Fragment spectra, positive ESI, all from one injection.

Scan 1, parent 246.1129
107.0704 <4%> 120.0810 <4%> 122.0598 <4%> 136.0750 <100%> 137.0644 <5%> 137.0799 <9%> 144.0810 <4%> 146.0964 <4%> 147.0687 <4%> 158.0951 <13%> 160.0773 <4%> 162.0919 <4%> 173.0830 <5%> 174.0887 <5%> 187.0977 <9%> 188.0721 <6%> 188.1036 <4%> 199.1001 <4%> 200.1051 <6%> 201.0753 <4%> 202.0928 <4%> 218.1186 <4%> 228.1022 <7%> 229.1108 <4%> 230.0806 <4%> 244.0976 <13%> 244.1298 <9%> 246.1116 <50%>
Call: Ion formula probably C14H16NO3+. Confidence 0.64. Eluted at 1.3 min.
Peaks: 120.0810: C8H10N+; 136.0750: C8H10NO+; 144.0810: C10H10N+; 162.0919: C10H12NO+ (C4H4O2 lost); 218.1186: C13H16NO2+ (CO lost); 228.1022: C14H14NO2+ (H2O lost); 246.1116: C14H16NO3+ (precursor)

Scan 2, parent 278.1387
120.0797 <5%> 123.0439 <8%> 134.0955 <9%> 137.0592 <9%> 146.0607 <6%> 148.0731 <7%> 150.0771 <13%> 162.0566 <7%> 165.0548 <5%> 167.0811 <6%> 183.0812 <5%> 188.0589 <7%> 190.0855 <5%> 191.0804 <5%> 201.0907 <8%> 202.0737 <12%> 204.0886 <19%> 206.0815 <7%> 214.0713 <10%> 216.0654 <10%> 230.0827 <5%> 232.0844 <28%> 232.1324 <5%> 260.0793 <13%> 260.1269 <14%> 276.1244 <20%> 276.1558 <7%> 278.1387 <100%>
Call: Ion C15H20NO4+, likely [M+H]+ of C15H19NO4; structure open. Eluted at 0.5 min.

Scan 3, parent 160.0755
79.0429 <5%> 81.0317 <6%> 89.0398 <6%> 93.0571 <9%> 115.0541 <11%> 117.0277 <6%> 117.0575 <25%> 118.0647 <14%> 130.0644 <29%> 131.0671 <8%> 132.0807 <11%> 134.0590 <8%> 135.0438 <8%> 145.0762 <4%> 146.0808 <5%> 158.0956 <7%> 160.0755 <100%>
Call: Ion formula probably C10H10NO+. This spectrum alone may not be enough to confirm it. Confidence 0.63. Eluted at 1.1 min.
Peaks: 93.0571: C6H7N+•; 115.0541: C9H7+ (CH3NO lost); 117.0575: C8H7N+•; 118.0647: C8H8N+ (C2H2O lost); 130.0644: C9H8N+ (CH2O lost); 132.0807: C9H10N+ (CO lost); 134.0590: C8H8NO+ (C2H2 lost); 160.0755: C10H10NO+ (precursor)

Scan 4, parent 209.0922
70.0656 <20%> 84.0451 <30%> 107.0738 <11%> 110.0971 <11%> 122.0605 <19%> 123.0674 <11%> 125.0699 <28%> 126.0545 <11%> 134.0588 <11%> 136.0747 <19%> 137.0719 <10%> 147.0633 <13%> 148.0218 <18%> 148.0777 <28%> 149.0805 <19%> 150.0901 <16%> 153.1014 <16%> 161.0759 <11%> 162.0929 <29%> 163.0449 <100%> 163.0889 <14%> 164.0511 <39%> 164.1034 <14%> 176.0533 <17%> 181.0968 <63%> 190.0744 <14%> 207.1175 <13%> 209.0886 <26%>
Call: Ion formula probably C10H13N2O3+. Eluted at 0.6 min.

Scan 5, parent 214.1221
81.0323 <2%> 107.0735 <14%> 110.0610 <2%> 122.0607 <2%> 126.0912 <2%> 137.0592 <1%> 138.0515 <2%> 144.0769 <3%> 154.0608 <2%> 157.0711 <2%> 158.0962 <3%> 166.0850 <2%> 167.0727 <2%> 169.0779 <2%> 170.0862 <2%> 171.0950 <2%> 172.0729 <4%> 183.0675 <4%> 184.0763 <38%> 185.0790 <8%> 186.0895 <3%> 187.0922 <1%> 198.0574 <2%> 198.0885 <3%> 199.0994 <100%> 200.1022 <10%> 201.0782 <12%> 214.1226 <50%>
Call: Tentative formulas, best first: C14H16NO+, score 0.67. Top candidate: [M+H]+ of C14H15NO. Eluted at 1.2 min.

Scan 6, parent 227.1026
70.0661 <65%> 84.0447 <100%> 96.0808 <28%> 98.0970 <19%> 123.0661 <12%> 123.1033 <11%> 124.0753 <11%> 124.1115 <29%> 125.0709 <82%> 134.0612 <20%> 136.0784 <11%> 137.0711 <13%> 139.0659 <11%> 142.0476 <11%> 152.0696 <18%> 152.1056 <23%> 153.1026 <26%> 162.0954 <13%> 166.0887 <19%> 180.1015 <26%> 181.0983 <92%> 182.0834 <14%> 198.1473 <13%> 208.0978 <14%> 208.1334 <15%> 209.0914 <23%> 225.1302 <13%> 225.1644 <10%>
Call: Ion C10H15N2O4+, likely [M+H]+ of C10H14N2O4; structure open. Eluted at 0.5 min.

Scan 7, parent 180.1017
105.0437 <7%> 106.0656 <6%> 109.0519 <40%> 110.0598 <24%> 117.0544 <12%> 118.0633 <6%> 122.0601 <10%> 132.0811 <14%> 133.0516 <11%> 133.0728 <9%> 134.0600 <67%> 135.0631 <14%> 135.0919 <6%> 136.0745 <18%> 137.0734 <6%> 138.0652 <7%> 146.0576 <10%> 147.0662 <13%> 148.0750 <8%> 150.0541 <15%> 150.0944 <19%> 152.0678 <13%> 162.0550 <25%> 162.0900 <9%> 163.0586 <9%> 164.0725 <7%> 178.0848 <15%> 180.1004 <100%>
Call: Ion C10H14NO2+, likely [M+H]+ of C10H13NO2; structure open. Confidence 0.84. Eluted at 0.8 min.
Peaks: 106.0656: C7H8N+ (C3H6O2 lost); 109.0519: C6H7NO+•; 110.0598: C6H8NO+ (C4H6O lost); 122.0601: C7H8NO+ (C3H6O lost); 132.0811: C9H10N+ (CH4O2 lost); 133.0516: C8H7NO+•; 134.0600: C8H8NO+ (C2H6O lost); 148.0750: C9H10NO+ (CH4O lost); 150.0541: C8H8NO2+ (C2H6 lost); 180.1004: C10H14NO2+ (precursor)

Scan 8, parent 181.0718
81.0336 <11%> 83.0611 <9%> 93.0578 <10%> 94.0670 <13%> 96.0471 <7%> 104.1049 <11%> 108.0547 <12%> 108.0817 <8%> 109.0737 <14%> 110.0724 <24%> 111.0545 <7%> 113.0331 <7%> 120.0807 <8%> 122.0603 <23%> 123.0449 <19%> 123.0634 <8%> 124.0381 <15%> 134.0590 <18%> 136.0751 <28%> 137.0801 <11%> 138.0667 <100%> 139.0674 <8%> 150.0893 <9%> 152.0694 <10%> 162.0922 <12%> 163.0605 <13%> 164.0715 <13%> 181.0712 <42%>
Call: [M+H]+ of C7H8N4O2; best candidate, uncertain: Theobromine, Cn1cnc2c1c(=O)[nH]c(=O)n2C. Class: Imidazopyrimidines. Confidence 0.58. Eluted at 0.7 min.
Candidates for C7H8N4O2 [M+H]+, with the chance of each: Theobromine, Cn1cnc2c1c(=O)[nH]c(=O)n2C, p=58%; not listed, p=42%
Peaks: 81.0336: C5H5O+; 83.0611: C4H7N2+ (C3H2N2O2 lost); 93.0578: C6H7N+•; 108.0547: C5H6N3+ (C2H3NO2 lost); 111.0545: C5H7N2O+ (C2H2N2O lost); 124.0381: C4H4N4O+•; 134.0590: C6H6N4+•; 136.0751: C6H8N4+•; 138.0667: C6H8N3O+ (HNCO lost); 163.0605: C7H7N4O+ (H2O lost); 181.0712: C7H9N4O2+ (precursor)

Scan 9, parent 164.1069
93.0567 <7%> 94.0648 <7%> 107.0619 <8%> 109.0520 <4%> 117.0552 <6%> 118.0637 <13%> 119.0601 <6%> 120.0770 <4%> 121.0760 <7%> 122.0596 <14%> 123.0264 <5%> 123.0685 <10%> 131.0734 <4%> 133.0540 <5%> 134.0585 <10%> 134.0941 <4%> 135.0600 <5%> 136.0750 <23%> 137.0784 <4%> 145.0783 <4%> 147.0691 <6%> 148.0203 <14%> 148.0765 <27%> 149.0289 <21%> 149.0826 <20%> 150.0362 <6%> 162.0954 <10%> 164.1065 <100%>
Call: Ion C10H14NO+, likely [M+H]+ of C10H13NO; structure open. Eluted at 0.6 min.

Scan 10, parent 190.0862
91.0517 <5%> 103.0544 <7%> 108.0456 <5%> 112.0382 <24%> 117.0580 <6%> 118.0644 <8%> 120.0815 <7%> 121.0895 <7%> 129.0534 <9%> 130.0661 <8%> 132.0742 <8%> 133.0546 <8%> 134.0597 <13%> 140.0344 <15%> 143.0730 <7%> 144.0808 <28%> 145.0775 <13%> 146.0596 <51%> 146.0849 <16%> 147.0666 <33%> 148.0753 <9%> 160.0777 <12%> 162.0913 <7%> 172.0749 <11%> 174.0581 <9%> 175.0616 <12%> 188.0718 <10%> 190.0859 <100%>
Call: Ion C11H12NO2+, likely [M+H]+ of C11H11NO2; structure open. Confidence 0.71. Eluted at 0.9 min.
Peaks: 103.0544: C8H7+ (C3H5NO2 lost); 112.0382: C5H6NO2+ (C6H6 lost); 117.0580: C8H7N+•; 118.0644: C8H8N+ (C3H4O2 lost); 120.0815: C8H10N+ (C3H2O2 lost); 121.0895: C8H11N+•; 134.0597: C8H8NO+ (C3H4O lost); 143.0730: C10H9N+•; 144.0808: C10H10N+ (CH2O2 lost); 146.0596: C9H8NO+ (C2H4O lost); 148.0753: C9H10NO+ (C2H2O lost); 162.0913: C10H12NO+ (CO lost); 172.0749: C11H10NO+ (H2O lost); 175.0616: C10H9NO2+•; 190.0859: C11H12NO2+ (precursor)

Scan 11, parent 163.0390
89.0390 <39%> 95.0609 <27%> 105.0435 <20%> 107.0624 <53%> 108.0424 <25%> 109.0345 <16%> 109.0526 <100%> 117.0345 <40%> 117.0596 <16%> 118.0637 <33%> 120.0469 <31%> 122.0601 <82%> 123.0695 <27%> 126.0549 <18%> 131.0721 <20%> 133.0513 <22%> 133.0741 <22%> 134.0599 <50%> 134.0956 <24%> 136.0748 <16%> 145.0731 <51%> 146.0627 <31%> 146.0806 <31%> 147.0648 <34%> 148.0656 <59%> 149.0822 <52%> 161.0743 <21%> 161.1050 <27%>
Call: Ion formula probably C9H7O3+. Some main peaks are unassigned, so the spectrum may be mixed. Eluted at 0.8 min.

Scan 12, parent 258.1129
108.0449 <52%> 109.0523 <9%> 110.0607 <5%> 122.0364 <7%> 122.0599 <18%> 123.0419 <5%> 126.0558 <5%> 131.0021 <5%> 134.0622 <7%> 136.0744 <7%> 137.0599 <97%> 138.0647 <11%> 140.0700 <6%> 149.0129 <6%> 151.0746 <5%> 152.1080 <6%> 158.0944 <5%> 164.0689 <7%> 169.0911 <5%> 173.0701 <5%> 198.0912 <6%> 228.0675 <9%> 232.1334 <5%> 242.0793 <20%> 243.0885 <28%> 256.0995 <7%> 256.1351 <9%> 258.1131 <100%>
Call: Fragments with one fitting formula: 110.0607 C6H8NO+, 108.0449 C6H6NO+. Eluted at 1.4 min.

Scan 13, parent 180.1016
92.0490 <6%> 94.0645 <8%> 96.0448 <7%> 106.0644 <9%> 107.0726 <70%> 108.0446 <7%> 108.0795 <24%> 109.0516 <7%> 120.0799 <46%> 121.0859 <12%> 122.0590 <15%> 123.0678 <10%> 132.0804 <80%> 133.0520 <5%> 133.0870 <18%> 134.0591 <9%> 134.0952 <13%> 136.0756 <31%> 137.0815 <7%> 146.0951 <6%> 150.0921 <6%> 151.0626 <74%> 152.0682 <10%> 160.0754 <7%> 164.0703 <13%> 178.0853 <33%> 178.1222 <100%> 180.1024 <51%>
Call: Ion C10H14NO2+, likely [M+H]+ of C10H13NO2; structure open. Class: Pyridines and derivatives. Confidence 0.95. Eluted at 0.5 min.
Candidates for C10H13NO2 [M+H]+, with the chance of each: 6-methyl-2-propylpyridine-3-carboxylic acid, CCCc1nc(C)ccc1C(=O)O, p=39%; not listed, p=61%
Peaks: 92.0490: C6H6N+ (C4H8O2 lost); 94.0645: C6H8N+ (C4H6O2 lost); 96.0448: C5H6NO+ (C5H8O lost); 106.0644: C7H8N+ (C3H6O2 lost); 107.0726: C7H9N+•; 108.0446: C6H6NO+ (C4H8O lost); 120.0799: C8H10N+ (C2H4O2 lost); 122.0590: C7H8NO+ (C3H6O lost); 123.0678: C7H9NO+•; 132.0804: C9H10N+ (CH4O2 lost); 134.0591: C8H8NO+ (C2H6O lost); 136.0756: C8H10NO+ (C2H4O lost); 150.0921: C9H12NO+ (CH2O lost); 151.0626: C8H9NO2+•; 164.0703: C9H10NO2+ (CH4 lost); 180.1024: C10H14NO2+ (precursor)

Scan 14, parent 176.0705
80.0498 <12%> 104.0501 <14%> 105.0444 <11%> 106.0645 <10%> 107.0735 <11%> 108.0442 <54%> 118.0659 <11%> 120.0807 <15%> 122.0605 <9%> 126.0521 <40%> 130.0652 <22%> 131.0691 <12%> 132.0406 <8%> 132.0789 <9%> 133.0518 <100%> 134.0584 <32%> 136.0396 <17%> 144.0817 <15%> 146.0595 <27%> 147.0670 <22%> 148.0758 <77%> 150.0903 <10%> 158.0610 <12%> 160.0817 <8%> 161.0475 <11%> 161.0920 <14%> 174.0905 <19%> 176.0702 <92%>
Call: Ion formula probably C10H10NO2+. This spectrum alone may not be enough to confirm it. Confidence 0.76. Eluted at 0.9 min.
Peaks: 80.0498: C5H6N+ (C5H4O2 lost); 104.0501: C7H6N+ (C3H4O2 lost); 106.0645: C7H8N+ (C3H2O2 lost); 107.0735: C7H9N+•; 108.0442: C6H6NO+ (C4H4O lost); 118.0659: C8H8N+ (C2H2O2 lost); 120.0807: C8H10N+ (C2O2 lost); 122.0605: C7H8NO+ (C3H2O lost); 130.0652: C9H8N+ (CH2O2 lost); 133.0518: C8H7NO+•; 136.0396: C7H6NO2+ (C3H4 lost); 146.0595: C9H8NO+ (CH2O lost); 147.0670: C9H9NO+•; 148.0758: C9H10NO+ (CO lost); 161.0475: C9H7NO2+•; 176.0702: C10H10NO2+ (precursor)

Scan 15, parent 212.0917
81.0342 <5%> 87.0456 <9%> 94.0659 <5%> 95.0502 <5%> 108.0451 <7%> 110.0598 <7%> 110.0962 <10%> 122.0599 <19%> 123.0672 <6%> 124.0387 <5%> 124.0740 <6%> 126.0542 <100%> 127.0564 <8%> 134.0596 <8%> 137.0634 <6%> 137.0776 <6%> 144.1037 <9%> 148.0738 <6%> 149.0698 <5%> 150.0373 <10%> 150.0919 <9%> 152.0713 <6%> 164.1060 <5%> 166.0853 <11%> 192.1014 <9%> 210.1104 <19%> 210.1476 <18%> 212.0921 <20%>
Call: Ion C10H14NO4+, likely [M+H]+ of C10H13NO4; structure open. Confidence 0.71. Eluted at 0.5 min.
Peaks: 81.0342: C5H5O+; 94.0659: C6H8N+; 108.0451: C6H6NO+; 110.0598: C6H8NO+; 110.0962: C7H12N+; 122.0599: C7H8NO+ (C3H6O3 lost); 124.0387: C6H6NO2+ (C4H8O2 lost); 126.0542: C6H8NO2+ (C4H6O2 lost); 134.0596: C8H8NO+ (C2H6O3 lost); 150.0919: C9H12NO+ (CH2O3 lost); 152.0713: C8H10NO2+ (C2H4O2 lost); 166.0853: C9H12NO2+ (CH2O2 lost); 212.0921: C10H14NO4+ (precursor)

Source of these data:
Source given for the study: food metagenome
Acquired on: maXis
Method: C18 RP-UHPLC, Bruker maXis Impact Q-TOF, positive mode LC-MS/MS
Extract: ethanol
Material: food and beverage
Project: Global Foodomics dataset 3500
